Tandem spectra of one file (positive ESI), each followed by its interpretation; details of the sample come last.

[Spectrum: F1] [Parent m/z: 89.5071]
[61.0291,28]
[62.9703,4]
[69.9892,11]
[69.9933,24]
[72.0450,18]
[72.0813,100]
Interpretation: Formula: undetermined. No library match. It comes off at 351 s.

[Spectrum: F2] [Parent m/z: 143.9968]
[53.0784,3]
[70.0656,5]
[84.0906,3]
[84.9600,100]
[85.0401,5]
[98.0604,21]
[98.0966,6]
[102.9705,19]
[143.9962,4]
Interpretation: Likely inorganic or metal-containing ion. This scan alone may not settle the call. It comes off at 353 s.

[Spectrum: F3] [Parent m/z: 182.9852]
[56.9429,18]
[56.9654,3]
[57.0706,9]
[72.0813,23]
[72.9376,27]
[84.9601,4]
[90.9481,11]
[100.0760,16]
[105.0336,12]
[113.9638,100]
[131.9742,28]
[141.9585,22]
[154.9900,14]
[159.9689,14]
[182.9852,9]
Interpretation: Reads as iron adduct ion (FeC5H7N2O2+). It comes off at 353 s.

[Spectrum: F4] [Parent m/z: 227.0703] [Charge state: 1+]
[53.0393,5] = C4H5+ (loss of C10H6O3)
[56.9655,12]
[84.9600,6]
[90.9770,48]
[95.0495,12] = C6H7O+ (loss of C8H4O2)
[95.0856,3]
[105.0337,100] = C7H5O+ (loss of C7H6O2)
[106.0369,7]
[158.9637,6]
[179.0018,9]
[181.0345,2]
[194.9454,2]
[197.0119,30]
[215.0228,8]
[220.0273,5]
Interpretation: [M+H]+ of C14H10O3; a weak lead is Benzoyl benzoate, O=C(OC(=O)c1ccccc1)c1ccccc1 or something close to it. It comes off at 355 s.
Structure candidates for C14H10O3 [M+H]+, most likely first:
Benzoyl benzoate, O=C(OC(=O)c1ccccc1)c1ccccc1 (0.47)
(3-formylphenyl) benzoate, O=Cc1cccc(OC(=O)c2ccccc2)c1 (0.17)
(7-oxocyclohepta-1,3,5-trien-1-yl) benzoate, O=C(Oc1cccccc1=O)c1ccccc1 (0.08)
[6-(oxomethylidene)cyclohexa-1,3-dien-1-yl] benzoate, O=C=C1CC=CC=C1OC(=O)c1ccccc1 (0.03)
something else (0.25)

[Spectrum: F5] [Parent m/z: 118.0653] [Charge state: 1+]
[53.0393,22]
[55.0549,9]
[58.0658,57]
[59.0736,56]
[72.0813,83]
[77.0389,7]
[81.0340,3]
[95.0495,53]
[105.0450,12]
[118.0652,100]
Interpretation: Ion formula C8H8N+; adduct and structure open. It comes off at 355 s.

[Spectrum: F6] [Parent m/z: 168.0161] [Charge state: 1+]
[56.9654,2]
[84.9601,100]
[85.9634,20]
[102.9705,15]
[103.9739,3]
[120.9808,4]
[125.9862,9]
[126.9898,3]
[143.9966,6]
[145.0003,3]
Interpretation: Likely inorganic or metal-containing ion. It comes off at 356 s.

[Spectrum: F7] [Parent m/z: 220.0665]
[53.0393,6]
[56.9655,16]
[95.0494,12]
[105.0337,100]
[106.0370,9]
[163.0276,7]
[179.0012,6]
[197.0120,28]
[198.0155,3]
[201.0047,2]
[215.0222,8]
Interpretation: Low-mass fragments fit 53.0393 C4H5+. Formula: undetermined. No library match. It comes off at 358 s.

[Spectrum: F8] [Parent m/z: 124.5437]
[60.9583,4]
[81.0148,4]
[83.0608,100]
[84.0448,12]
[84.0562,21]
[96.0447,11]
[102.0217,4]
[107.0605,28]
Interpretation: Formula: undetermined. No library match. It comes off at 360 s.

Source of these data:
Acquired on: Q Exactive Plus
Material: backyard soil
Setting: city: Citrus Heights
State: CA
Method: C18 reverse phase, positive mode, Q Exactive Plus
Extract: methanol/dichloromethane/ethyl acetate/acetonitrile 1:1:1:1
Study: Universtiy of Oklahoma USA soils 2019
